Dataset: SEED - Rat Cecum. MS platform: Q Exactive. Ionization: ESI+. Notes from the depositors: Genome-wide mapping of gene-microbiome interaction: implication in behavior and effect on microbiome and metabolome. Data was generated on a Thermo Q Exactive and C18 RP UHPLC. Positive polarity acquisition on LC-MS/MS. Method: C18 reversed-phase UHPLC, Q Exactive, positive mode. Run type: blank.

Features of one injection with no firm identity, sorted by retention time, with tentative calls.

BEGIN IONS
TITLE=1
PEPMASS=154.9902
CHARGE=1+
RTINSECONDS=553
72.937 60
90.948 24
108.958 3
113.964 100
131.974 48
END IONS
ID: Reads as inorganic or metal-containing ion.

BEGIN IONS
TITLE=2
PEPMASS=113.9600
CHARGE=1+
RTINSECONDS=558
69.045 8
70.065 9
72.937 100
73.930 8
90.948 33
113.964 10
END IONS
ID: Reads as inorganic or metal-containing ion.

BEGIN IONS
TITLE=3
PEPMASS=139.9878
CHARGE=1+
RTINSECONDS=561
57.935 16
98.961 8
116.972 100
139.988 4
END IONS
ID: Reads as inorganic or metal-containing ion. This scan alone may not settle the call.
